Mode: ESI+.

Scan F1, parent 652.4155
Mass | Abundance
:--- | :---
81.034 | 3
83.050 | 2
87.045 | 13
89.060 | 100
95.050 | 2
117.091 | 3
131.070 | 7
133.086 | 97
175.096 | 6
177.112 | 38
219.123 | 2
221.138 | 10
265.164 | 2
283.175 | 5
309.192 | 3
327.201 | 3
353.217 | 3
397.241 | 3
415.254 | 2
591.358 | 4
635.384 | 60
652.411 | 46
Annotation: By mass alone: 133.086 C6H13O3+, 131.070 C6H11O3+, 89.060 C4H9O2+, 87.045 C4H7O2+. Possible markers: 133.086 (polyethylene glycol unit), 89.060 (polyethylene glycol unit). Elutes at 218 s.

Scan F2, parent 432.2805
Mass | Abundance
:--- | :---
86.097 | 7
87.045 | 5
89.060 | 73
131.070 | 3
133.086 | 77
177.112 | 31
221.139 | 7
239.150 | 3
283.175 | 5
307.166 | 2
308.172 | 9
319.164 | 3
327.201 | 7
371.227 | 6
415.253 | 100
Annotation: By mass alone: 133.086 C6H13O3+, 89.060 C4H9O2+, 87.045 C4H7O2+, 86.097 C5H12N+. Possible markers: 133.086 (polyethylene glycol unit), 89.060 (polyethylene glycol unit). Elutes at 231 s.

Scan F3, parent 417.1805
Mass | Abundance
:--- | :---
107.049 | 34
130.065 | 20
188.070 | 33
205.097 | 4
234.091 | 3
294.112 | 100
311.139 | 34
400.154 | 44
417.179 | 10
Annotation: By mass alone: 130.065 C9H8N+, 107.049 C7H7O+. Possible markers: 130.065 (indole methylene). Elutes at 235 s.

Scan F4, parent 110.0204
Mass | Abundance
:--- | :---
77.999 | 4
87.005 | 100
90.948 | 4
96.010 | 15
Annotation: Reads as magnesium adduct ion (MgC2H4N3O+). Elutes at 251 s.

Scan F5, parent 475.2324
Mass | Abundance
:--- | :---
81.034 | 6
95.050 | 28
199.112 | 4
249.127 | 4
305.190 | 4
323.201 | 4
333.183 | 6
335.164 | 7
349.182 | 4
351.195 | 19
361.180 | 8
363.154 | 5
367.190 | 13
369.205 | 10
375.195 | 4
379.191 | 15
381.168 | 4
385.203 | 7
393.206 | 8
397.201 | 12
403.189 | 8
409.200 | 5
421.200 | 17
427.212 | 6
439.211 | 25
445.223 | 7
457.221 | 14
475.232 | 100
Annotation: By mass alone: 95.050 C6H7O+, 81.034 C5H5O+. Elutes at 251 s.

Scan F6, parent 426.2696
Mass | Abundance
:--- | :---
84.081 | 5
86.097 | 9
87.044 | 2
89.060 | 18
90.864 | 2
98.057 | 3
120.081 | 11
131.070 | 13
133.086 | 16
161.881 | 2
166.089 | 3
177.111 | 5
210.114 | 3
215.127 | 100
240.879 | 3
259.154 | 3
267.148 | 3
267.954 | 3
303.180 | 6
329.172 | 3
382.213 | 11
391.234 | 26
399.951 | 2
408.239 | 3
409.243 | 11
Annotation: By mass alone: 133.086 C6H13O3+, 131.070 C6H11O3+, 120.081 C8H10N+, 89.060 C4H9O2+, 86.097 C5H12N+. Possible markers: 133.086 (polyethylene glycol unit), 89.060 (polyethylene glycol unit). Elutes at 259 s.

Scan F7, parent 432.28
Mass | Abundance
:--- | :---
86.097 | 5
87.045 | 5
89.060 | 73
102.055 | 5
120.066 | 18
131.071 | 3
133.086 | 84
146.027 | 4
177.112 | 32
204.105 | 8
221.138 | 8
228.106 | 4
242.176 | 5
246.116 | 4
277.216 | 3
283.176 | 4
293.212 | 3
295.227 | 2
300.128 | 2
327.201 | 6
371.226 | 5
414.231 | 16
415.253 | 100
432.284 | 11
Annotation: By mass alone: 133.086 C6H13O3+, 120.066 C4H10NO3+, 89.060 C4H9O2+, 87.045 C4H7O2+. Possible markers: 133.086 (polyethylene glycol unit), 89.060 (polyethylene glycol unit). Elutes at 259 s.

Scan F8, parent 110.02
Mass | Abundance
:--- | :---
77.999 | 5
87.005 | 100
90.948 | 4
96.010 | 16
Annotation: Reads as magnesium adduct ion (MgC2H4N3O+). Elutes at 263 s.

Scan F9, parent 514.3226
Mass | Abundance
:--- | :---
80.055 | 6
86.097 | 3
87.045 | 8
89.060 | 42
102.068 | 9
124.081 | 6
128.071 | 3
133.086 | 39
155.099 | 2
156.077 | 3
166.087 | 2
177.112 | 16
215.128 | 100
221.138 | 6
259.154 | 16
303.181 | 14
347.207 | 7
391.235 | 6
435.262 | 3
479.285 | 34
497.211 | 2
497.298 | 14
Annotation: By mass alone: 133.086 C6H13O3+, 89.060 C4H9O2+. Possible markers: 133.086 (polyethylene glycol unit), 89.060 (polyethylene glycol unit). Elutes at 265 s.

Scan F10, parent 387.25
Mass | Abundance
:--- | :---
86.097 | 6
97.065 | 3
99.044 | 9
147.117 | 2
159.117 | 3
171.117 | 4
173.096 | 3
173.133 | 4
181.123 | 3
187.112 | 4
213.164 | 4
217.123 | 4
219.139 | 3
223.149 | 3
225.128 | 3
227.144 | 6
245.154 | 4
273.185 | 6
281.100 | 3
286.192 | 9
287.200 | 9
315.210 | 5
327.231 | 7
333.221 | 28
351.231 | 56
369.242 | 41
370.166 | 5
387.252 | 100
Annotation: By mass alone: 173.133 C13H17+, 171.117 C13H15+, 159.117 C12H15+, 99.044 C5H7O2+, 97.065 C6H9O+, 86.097 C5H12N+. Elutes at 265 s.

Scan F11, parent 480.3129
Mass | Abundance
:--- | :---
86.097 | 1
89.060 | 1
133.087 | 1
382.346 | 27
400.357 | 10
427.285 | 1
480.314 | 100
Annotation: By mass alone: 133.087 C6H13O3+, 89.060 C4H9O2+. Elutes at 268 s.

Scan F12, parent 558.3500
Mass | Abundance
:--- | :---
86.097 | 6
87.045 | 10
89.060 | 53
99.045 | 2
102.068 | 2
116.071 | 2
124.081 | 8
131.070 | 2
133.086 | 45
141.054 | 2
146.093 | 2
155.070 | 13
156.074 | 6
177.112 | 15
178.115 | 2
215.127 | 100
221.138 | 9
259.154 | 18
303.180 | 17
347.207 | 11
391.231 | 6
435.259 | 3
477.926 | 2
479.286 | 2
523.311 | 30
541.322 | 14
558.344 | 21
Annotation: By mass alone: 155.070 C8H11O3+, 133.086 C6H13O3+, 89.060 C4H9O2+, 87.045 C4H7O2+, 86.097 C5H12N+. Possible markers: 133.086 (polyethylene glycol unit), 89.060 (polyethylene glycol unit). Elutes at 268 s.

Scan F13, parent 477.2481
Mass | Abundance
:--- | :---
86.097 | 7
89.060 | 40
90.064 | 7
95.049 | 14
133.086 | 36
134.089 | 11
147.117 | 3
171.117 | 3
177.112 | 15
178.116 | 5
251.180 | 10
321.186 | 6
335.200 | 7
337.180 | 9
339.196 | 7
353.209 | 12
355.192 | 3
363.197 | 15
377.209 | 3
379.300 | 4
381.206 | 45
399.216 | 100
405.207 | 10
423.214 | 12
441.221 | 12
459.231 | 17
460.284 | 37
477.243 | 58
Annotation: By mass alone: 133.086 C6H13O3+, 95.049 C6H7O+, 89.060 C4H9O2+. Possible markers: 133.086 (polyethylene glycol unit), 89.060 (polyethylene glycol unit). Elutes at 270 s.

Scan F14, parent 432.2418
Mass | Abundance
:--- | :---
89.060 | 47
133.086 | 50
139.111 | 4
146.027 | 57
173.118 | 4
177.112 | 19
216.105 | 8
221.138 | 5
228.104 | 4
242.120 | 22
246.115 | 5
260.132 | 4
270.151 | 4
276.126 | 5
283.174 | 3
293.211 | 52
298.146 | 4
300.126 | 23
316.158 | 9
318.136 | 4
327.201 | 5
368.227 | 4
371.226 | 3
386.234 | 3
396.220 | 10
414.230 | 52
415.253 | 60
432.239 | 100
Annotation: By mass alone: 173.118 C9H17O3+, 139.111 C9H15O+, 133.086 C6H13O3+, 89.060 C4H9O2+. Possible markers: 133.086 (polyethylene glycol unit), 89.060 (polyethylene glycol unit). Elutes at 271 s.

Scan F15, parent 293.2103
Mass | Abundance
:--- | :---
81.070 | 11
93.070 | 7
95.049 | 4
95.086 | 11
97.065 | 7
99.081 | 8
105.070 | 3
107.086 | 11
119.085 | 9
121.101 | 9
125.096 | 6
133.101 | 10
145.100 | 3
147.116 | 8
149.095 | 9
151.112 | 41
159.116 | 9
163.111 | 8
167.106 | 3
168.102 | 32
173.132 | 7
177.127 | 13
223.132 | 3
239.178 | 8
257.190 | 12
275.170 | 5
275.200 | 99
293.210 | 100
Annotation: By mass alone: 159.116 C12H15+, 151.112 C10H15O+, 133.101 C10H13+, 125.096 C8H13O+, 121.101 C9H13+, 119.085 C9H11+, 107.086 C8H11+, 99.081 C6H11O+, 97.065 C6H9O+, 95.086 C7H11+, 93.070 C7H9+, 81.070 C6H9+. Elutes at 272 s.

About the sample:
Sample origin: Homo sapiens
Acquired on: Q Exactive
Material: feces
Method: Q Exactive
Title: AMG SeedGrant
Tags: fecal, American gut, uk gut
